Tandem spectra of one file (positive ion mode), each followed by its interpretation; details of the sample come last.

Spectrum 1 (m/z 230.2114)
76.076 / 100 "C3H10NO+ (loss of C10H18O)", 77.080 / 4, 81.070 / 5 "C6H9+ (loss of C7H19NO2)", 85.102 / 5 "C6H13+ (loss of C7H15NO2)", 95.086 / 6 "C7H11+ (loss of C6H17NO2)"
155.143 / 6 "C10H19O+ (loss of C3H9NO)", 212.201 / 25 "C13H26NO+ (loss of H2O)", 213.184 / 6 "C13H25O2+ (loss of NH3)", 213.204 / 4, 230.211 / 20 "C13H28NO2+ precursor"
Tentatively N-(2-hydroxypropyl)decanamide, CCCCCCCCCC(=O)NCC(C)O (C13H27NO2, [M+H]+). Confidence 0.52. It comes off at 4.4 min.
Possible structures for C13H27NO2 [M+H]+ (probability): N-(2-hydroxypropyl)decanamide, CCCCCCCCCC(=O)NCC(C)O, p=0.52 | something else, p=0.48

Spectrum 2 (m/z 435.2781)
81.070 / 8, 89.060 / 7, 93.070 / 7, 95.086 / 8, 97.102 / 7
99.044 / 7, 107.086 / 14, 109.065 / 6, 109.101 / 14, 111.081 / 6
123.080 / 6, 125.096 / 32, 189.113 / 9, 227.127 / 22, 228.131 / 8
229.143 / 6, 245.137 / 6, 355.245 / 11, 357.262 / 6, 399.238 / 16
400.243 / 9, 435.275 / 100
Best ion formula, uncertain: C21H40NO8+. What was isolated is the M+1 isotope of that ion. Confidence 0.66. It comes off at 4.4 min.

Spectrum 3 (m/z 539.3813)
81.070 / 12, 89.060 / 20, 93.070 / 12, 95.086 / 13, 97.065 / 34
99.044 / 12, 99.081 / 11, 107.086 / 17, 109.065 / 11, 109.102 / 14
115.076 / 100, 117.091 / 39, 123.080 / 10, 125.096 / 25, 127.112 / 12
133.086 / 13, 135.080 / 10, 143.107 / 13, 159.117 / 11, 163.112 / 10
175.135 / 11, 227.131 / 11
By mass alone: 163.112 C11H15O+, 159.117 C12H15+, 143.107 C8H15O2+, 135.080 C9H11O+, 127.112 C8H15O+, 125.096 C8H13O+, 123.080 C8H11O+, 117.091 C6H13O2+, 115.076 C6H11O2+, 109.102 C8H13+, 109.065 C7H9O+, 107.086 C8H11+, 99.081 C6H11O+, 99.044 C5H7O2+, 97.065 C6H9O+, 95.086 C7H11+, 93.070 C7H9+, 89.060 C4H9O2+, 81.070 C6H9+. Ranked ion formulas (unconfirmed): C26H56N2O7P+ (100% of fragment height). It comes off at 4.4 min.

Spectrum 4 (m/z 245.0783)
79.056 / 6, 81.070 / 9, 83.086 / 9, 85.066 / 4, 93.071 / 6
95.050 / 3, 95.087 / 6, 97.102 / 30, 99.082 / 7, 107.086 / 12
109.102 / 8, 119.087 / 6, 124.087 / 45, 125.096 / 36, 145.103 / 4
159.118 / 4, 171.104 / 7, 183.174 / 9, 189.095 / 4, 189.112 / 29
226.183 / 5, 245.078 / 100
The ion is C12H14NaO4+. This ion alone may not settle the call. It comes off at 4.4 min.

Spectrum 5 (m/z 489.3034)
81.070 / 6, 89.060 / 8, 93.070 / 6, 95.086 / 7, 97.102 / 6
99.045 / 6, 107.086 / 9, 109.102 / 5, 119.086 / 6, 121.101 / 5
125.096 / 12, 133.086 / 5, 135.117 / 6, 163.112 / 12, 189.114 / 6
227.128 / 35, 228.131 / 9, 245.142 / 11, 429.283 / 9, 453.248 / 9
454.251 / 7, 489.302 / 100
Mass differences fit C2H4O2 to 429.283. By mass alone: 163.112 C11H15O+, 135.117 C10H15+, 125.096 C8H13O+, 121.101 C9H13+, 119.086 C9H11+, 109.102 C8H13+, 107.086 C8H11+, 99.045 C5H7O2+, 97.102 C7H13+, 95.086 C7H11+, 93.070 C7H9+, 89.060 C4H9O2+, 81.070 C6H9+. It comes off at 4.5 min.

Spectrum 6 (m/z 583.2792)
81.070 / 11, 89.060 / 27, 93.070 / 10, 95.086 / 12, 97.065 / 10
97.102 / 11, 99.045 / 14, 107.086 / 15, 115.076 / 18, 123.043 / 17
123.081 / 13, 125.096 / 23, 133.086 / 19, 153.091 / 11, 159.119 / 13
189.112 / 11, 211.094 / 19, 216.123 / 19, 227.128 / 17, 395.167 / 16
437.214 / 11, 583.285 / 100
By mass alone: 125.096 C8H13O+, 123.081 C8H11O+, 115.076 C6H11O2+, 107.086 C8H11+, 99.045 C5H7O2+, 97.102 C7H13+, 97.065 C6H9O+, 95.086 C7H11+, 93.070 C7H9+, 89.060 C4H9O2+, 81.070 C6H9+. It comes off at 4.5 min.

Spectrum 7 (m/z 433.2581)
81.070 / 11 "C6H9+", 83.050 / 5 "C5H7O+", 89.060 / 5, 93.070 / 7 "C7H9+", 95.086 / 6 "C7H11+"
97.065 / 5 "C6H9O+", 97.102 / 13 "C7H13+", 99.044 / 7 "C5H7O2+", 107.086 / 12 "C8H11+", 109.065 / 5 "C7H9O+"
109.101 / 10 "C8H13+", 123.082 / 5, 125.096 / 29 "C8H13O+", 149.098 / 5, 189.112 / 17 "C9H17O4+"
227.127 / 30 "C12H19O4+", 229.143 / 7 "C12H21O4+", 245.142 / 14, 355.245 / 20, 399.238 / 19
415.240 / 5, 433.257 / 100 "C25H37O6+ precursor"
Best ion formula, uncertain: C25H37O6+. This ion alone may not settle the call. Confidence 0.61. It comes off at 4.5 min.

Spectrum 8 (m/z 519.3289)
81.070 / 5 "C6H9+", 89.060 / 12, 93.070 / 5 "C7H9+", 95.050 / 5 "C6H7O+", 95.086 / 6 "C7H11+"
97.065 / 4 "C6H9O+", 99.044 / 6 "C5H7O2+", 107.086 / 7 "C8H11+", 109.065 / 6 "C7H9O+", 109.102 / 6 "C8H13+"
119.086 / 5 "C9H11+", 121.101 / 4 "C9H13+", 123.081 / 5 "C8H11O+", 125.096 / 9 "C8H13O+", 133.086 / 8
133.101 / 4, 135.081 / 4 "C9H11O+", 149.096 / 4 "C10H13O+", 153.091 / 4 "C9H13O2+", 159.117 / 5 "C12H15+"
461.297 / 4, 519.329 / 100 "C30H47O7+ precursor"
Best ion formula, uncertain: C30H47O7+. This scan alone may not settle the call. Confidence 0.66. It comes off at 4.5 min.

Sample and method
Source given for the study: drinking fountain
Instrument: Q Exactive
Preparation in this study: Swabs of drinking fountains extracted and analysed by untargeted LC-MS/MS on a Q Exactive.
Setting: public drinking fountain
Material: drinking fountain swab
Study: Wide MS Course Human Habitat Group 5
Keywords: Metabolomics, Meta-metabolimcs
